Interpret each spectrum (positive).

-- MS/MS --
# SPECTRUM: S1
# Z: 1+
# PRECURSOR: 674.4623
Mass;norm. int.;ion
83.049;10;C5H7O+
101.060;5;C5H9O2+
107.049;14;C7H7O+ hydroxybenzyl
149.060;12;C9H9O2+
161.081;6;C7H13O4+
163.112;29;C11H15O+
219.174;15;C15H23O+ (*Cc1cc(C(C)(C)C)c(O)c(C(C)(C)C)c1)
267.122;100;C14H19O5+
323.185;87;C18H27O5+
379.248;4;
415.175;35;
433.185;19;C23H29O8+
471.238;27;
489.248;14;C27H37O8+ loss of C12H27N
527.300;29;
545.310;4;C31H45O8+ loss of C8H19N
Annotation: Likely CC(C)(C)c1cc(CCC(=O)OCC(CO)(CO)COC(=O)CCc2cc(C(C)(C)C)c(O)c(C(C)(C)C)c2)cc(C(C)(C)C)c1O (C39H60O8, [M+NH4]+). Likely class: Benzene and substituted derivatives. Retention 387 s.
Chance of each structure for C39H60O8 [M+NH4]+: CC(C)(C)c1cc(CCC(=O)OCC(CO)(CO)COC(=O)CCc2cc(C(C)(C)C)c(O)c(C(C)(C)C)c2)cc(C(C)(C)C)c1O: 77%; other: 23%

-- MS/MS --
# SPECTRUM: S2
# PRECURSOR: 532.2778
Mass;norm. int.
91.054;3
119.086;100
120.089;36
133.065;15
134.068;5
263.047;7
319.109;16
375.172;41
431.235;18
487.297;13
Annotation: By mass alone: 119.086 C9H11+. Ranked ion formulas (unconfirmed): C29H39N3NaO5+ (score 0.14, explains 92%). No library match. Retention 388 s.

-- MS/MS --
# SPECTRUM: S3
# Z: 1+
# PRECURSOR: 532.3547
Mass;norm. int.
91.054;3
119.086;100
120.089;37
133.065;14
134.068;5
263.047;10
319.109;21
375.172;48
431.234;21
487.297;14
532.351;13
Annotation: Precursor loses C2H7N to 487.297. By mass alone: 119.086 C9H11+. No confident formula. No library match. Retention 389 s.

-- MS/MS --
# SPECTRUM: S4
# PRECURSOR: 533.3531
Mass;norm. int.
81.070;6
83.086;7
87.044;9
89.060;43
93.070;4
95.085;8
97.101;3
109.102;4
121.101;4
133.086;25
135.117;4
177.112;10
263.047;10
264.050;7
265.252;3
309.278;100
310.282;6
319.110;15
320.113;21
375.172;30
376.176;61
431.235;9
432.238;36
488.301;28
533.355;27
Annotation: By mass alone: 133.086 C6H13O3+, 95.085 C7H11+, 89.060 C4H9O2+, 87.044 C4H7O2+, 83.086 C6H11+, 81.070 C6H9+. Often a marker: 133.086 (polyethylene glycol unit), 89.060 (polyethylene glycol unit); isomers are possible. No confident formula. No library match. Retention 391 s.

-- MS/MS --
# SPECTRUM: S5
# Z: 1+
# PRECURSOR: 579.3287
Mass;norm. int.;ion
145.005;7;C5H6O3P+
152.995;15;C3H6O5P+
162.979;15;C4H4O5P+
180.990;80;C4H6O6P+
188.995;4;C6H6O5P+
191.010;5;C6H8O5P+
199.000;4;
207.005;5;C6H8O6P+
216.990;9;C7H6O6P+
219.005;15;C7H8O6P+
235.000;48;C7H8O7P+
237.052;14;C8H14O6P+
244.985;18;C8H6O7P+
262.995;100;C8H8O8P+
275.068;4;
291.063;3;
293.114;6;C12H22O6P+
319.058;21;
375.120;10;
393.131;7;C16H26O9P+ loss of C12H26O
447.349;3;
449.193;11;C20H34O9P+ loss of C8H18O
Annotation: Tentative composition C28H52O10P+. Retention 392 s.

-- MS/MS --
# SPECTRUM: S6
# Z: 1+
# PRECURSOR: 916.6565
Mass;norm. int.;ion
87.044;4;
89.060;20;C4H9O2+
133.086;14;C6H13O3+
177.113;3;
309.279;100;C20H37O2+
Annotation: Likely CCCCCCCCC=CCCCCCCCC(=O)OCCOCCOCCOCCOCCOCCOCCOCCOCCOCCOCCOCCOCCOCCO or a close isomer (C46H90O16, [M+NH4]+). Retention 396 s.
Chance of each structure for C46H90O16 [M+NH4]+: CCCCCCCCC=CCCCCCCCC(=O)OCCOCCOCCOCCOCCOCCOCCOCCOCCOCCOCCOCCOCCOCCO: 75%; other: 25%

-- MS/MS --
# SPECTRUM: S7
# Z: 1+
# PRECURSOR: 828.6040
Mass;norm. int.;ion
89.060;20;C4H9O2+
133.086;13;C6H13O3+
177.112;3;
309.278;100;C20H37O2+
Annotation: [M+NH4]+ of C42H82O14; a weak lead is CCCCCCCCC=CCCCCCCCC(=O)OCCOCCOCCOCCOCCOCCOCCOCCOCCOCCOCCOCCO or something close to it. Retention 398 s.
Chance of each structure for C42H82O14 [M+NH4]+: CCCCCCCCC=CCCCCCCCC(=O)OCCOCCOCCOCCOCCOCCOCCOCCOCCOCCOCCOCCO: 68%; other: 32%

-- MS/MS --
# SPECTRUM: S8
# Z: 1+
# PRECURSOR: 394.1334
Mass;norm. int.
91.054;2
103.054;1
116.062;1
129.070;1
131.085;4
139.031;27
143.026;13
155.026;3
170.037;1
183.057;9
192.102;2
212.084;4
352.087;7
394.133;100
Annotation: Precursor loses C3H6 to 352.087. Ranked ion formulas (unconfirmed): C21H26Cl2NO2+ (score 0.53, explains 100%); C20H26ClNO3P+ (score 0.10, explains 100%). The first would be C21H25Cl2NO2 as [M+H]+. Under C21H26Cl2NO2+: fragment formulas: 352.087 C18H20Cl2NO2+, 212.084 C11H15ClNO+, 192.102 C11H14NO2+, 183.057 C10H12ClO+, 155.026 C8H8ClO+, 143.026 C7H8ClO+, 139.031 C8H8Cl+, 131.085 C10H11+, 103.054 C8H7+, 91.054 C7H7+. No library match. Retention 399 s.

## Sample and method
Organism: Homo sapiens
Acquired on: Q Exactive
Study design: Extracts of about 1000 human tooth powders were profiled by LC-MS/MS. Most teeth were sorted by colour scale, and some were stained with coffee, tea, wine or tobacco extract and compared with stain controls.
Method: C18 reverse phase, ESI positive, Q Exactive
Clinical group: no disease reported
Extract: methanol-water (1:1)
Material: tooth powder
Title: phase2 1000 teeth
